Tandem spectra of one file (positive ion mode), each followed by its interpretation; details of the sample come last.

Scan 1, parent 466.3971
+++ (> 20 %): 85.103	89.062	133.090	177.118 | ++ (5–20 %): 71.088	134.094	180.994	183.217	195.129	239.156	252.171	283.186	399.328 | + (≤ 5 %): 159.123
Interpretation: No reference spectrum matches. Formula: undetermined. Small ions: 89.062 C4H9O2+, 85.103 C6H13+, 71.088 C5H11+. Commonly read as 89.062 (polyethylene glycol unit), though other structures fit. It comes off at 453 s.

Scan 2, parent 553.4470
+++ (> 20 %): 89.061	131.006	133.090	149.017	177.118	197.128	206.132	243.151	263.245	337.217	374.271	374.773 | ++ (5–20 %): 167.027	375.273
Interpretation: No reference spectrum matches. Formula: undetermined. Small ions: 89.061 C4H9O2+. Commonly read as 89.061 (polyethylene glycol unit), though other structures fit. It comes off at 454 s.

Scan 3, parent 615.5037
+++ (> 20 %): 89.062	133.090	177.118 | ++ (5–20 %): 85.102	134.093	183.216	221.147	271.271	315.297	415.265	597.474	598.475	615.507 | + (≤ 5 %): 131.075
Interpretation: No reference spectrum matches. Formula: undetermined. Small ions: 89.062 C4H9O2+, 85.102 C6H13+. Commonly read as 89.062 (polyethylene glycol unit), though other structures fit. It comes off at 458 s.

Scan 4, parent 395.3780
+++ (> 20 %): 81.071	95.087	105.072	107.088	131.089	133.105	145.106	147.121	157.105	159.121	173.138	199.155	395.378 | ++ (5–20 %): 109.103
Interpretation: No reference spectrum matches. Formula: undetermined. Small ions: 109.103 C8H13+, 95.087 C7H11+, 81.071 C6H9+. It comes off at 467 s.

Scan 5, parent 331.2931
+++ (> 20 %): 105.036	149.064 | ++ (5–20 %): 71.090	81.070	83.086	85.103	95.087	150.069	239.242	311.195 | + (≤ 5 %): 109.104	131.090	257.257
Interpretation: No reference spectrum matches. Formula: undetermined. Small ions: 95.087 C7H11+, 85.103 C6H13+, 83.086 C6H11+. It comes off at 472 s.

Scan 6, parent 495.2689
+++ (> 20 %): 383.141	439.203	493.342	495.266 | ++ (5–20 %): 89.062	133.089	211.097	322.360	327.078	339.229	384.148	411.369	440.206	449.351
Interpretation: Ion formula C30H40O4P+; adduct and structure open. It comes off at 480 s.

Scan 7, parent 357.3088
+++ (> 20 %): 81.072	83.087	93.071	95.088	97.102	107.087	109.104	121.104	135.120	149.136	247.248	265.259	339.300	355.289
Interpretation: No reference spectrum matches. Formula: undetermined. Neutral losses: H2O to 339.300. Small ions: 107.087 C8H11+, 97.102 C7H13+, 95.088 C7H11+, 83.087 C6H11+. It comes off at 482 s.

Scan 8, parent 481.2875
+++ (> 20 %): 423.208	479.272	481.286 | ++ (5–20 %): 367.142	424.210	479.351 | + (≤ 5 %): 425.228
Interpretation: Ion C32H37N2O2+, likely [M+H]+ of C32H36N2O2; structure open. It comes off at 498 s.

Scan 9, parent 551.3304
+++ (> 20 %): 551.330 [precursor] | ++ (5–20 %): 449.262	451.274	477.254 [C29H34FN2O3+] | + (≤ 5 %): 223.077	285.025	355.080	393.195	450.269	452.272	478.256	495.261	549.315	549.387
Interpretation: Ion C33H44FN2O4+, likely [M+H]+ of C33H43FN2O4; structure open. This scan alone may not settle the call. (p = 0.71). It comes off at 508 s.
Possible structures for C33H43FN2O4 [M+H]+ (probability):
  Cc1nc2c(cc(C3CCC(C)(C)CC3)n2C)c(-c2cc(F)c3c(c2C)CCCO3)c1C(OC(C)(C)C)C(=O)O: 0.27
  not listed: 0.73

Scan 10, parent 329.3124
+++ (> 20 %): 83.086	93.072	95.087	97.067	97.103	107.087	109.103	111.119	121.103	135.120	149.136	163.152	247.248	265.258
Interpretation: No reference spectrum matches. Formula: undetermined. Small ions: 121.103 C9H13+, 111.119 C8H15+, 109.103 C8H13+, 107.087 C8H11+, 97.103 C7H13+, 95.087 C7H11+, 93.072 C7H9+, 83.086 C6H11+. It comes off at 509 s.

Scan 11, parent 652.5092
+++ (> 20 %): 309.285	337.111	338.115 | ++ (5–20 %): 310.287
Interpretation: Ion formula C34H70NO10+; adduct and structure open. It comes off at 511 s.

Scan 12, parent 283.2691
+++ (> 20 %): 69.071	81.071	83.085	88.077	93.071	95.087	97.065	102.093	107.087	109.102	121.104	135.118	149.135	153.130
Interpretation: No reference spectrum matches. Formula: undetermined. Small ions: 83.085 C6H11+, 69.071 C5H9+. It comes off at 512 s.

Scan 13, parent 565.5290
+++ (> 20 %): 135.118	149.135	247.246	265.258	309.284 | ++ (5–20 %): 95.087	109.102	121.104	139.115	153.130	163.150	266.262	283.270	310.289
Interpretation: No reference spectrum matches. Formula: undetermined. Small ions: 163.150 C12H19+, 135.118 C10H15+, 109.102 C8H13+, 95.087 C7H11+. It comes off at 513 s.

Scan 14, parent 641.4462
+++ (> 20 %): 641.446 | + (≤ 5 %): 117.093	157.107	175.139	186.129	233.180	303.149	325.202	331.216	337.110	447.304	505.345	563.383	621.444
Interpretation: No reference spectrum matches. Formula: undetermined. Neutral losses: HF to 621.444. Small ions: 117.093 C6H13O2+. It comes off at 517 s.

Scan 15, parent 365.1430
+++ (> 20 %): 95.086 [C7H11+]	145.104 [C11H13+]	159.120	365.143 [precursor] | ++ (5–20 %): 81.072 [C6H9+]	105.071 [C8H9+]	109.103 [C8H13+]	117.072 [C9H9+]	119.087 [C9H11+]	123.118	131.088 [C10H11+]	133.104	147.120	173.136
Interpretation: Tentative composition C22H21O5+. (p = 0.64). It comes off at 525 s.

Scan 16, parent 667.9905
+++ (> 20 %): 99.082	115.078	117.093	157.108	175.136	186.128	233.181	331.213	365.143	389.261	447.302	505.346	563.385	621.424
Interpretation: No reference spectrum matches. Formula: undetermined. Small ions: 117.093 C6H13O2+. It comes off at 532 s.

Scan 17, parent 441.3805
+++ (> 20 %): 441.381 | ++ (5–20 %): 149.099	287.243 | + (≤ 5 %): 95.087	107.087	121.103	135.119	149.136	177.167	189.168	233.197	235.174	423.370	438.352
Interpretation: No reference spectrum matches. Formula: undetermined. Neutral losses: H2O to 423.370. Small ions: 121.103 C9H13+, 107.087 C8H11+, 95.087 C7H11+. It comes off at 536 s.

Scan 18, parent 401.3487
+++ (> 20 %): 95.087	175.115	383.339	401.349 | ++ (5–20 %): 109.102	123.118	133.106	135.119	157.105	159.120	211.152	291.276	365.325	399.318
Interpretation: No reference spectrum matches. Formula: undetermined. Neutral losses: H2O to 383.339. Small ions: 135.119 C10H15+, 123.118 C9H15+, 109.102 C8H13+, 95.087 C7H11+. It comes off at 537 s.

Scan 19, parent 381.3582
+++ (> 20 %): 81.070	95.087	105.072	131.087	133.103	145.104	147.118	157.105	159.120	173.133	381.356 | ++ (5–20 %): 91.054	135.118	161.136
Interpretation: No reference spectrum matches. Formula: undetermined. Small ions: 135.118 C10H15+, 95.087 C7H11+. It comes off at 540 s.

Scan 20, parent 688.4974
+++ (> 20 %): 99.080 [C6H11O+]	115.078	117.093 [C6H13O2+]	157.108	157.125 [C9H17O2+]	175.136	233.179	313.204 [C17H29O5+]	389.256 [C20H37O7+]	447.300 [C23H43O8+]	505.337 [C26H49O9+]	563.386 [C29H55O10+]	621.423	679.472
Interpretation: Tentative composition C37H70NO10+. This ion alone may not settle the call. (p = 0.76). It comes off at 541 s.

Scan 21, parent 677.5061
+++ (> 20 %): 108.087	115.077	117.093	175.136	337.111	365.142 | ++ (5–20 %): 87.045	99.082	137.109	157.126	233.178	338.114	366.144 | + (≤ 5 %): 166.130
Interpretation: Tentative composition C37H70N2NaO7+. This scan alone may not settle the call. It comes off at 542 s.

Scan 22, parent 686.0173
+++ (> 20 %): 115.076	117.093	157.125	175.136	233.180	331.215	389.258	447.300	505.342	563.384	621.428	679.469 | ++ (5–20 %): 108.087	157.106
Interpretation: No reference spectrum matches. Formula: undetermined. It comes off at 542 s.

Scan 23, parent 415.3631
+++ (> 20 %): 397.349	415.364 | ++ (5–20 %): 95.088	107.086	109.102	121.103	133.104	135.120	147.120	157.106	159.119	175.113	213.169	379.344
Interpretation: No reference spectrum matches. Formula: undetermined. Neutral losses: 2 H2O to 379.344. Small ions: 121.103 C9H13+, 109.102 C8H13+. It comes off at 551 s.

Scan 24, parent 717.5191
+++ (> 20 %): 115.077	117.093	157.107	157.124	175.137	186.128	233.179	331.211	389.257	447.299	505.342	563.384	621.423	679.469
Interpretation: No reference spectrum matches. Tentative formulas, best first: C38H74N2O8P+ (score 0.12, explains 90%). Small ions: 115.077 C6H11O2+. It comes off at 553 s.

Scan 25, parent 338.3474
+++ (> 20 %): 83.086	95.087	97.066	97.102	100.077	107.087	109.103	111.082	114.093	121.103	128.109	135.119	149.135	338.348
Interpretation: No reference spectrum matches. Formula: undetermined. Small ions: 135.119 C10H15+, 128.109 C7H14NO+, 121.103 C9H13+, 114.093 C6H12NO+, 109.103 C8H13+, 107.087 C8H11+, 97.102 C7H13+, 95.087 C7H11+, 83.086 C6H11+. It comes off at 554 s.

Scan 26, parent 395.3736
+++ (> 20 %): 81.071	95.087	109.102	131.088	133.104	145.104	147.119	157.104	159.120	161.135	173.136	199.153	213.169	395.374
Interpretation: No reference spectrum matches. Formula: undetermined. Small ions: 95.087 C7H11+. It comes off at 555 s.

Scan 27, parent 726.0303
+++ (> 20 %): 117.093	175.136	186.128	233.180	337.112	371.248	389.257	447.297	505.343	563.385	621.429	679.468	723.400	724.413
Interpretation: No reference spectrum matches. Formula: undetermined. Small ions: 117.093 C6H13O2+. It comes off at 555 s.

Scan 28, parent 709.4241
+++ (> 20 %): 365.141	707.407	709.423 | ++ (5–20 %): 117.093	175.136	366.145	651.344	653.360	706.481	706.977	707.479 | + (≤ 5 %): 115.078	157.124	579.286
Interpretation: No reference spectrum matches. Formula: undetermined. Neutral losses: C4H8 to 653.360. Small ions: 117.093 C6H13O2+, 115.078 C6H11O2+. It comes off at 560 s.

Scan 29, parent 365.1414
+++ (> 20 %): 365.141 [precursor] | ++ (5–20 %): 243.103 [C15H15O3+] | + (≤ 5 %): 105.034 [C7H5O+]
Interpretation: Tentative composition C22H21O5+. Possibly formed in the source. (p = 0.64). It comes off at 562 s.

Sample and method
Organism: Homo sapiens
Mass spectrometer: maXis
Preparation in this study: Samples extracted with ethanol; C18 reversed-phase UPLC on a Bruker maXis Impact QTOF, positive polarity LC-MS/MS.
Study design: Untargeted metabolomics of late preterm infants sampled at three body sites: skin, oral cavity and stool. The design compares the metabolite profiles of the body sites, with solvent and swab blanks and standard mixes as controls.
Clinical group: healthy late preterm infant
Method: C18 RP-UPLC maXis Impact positive mode
Material: feces
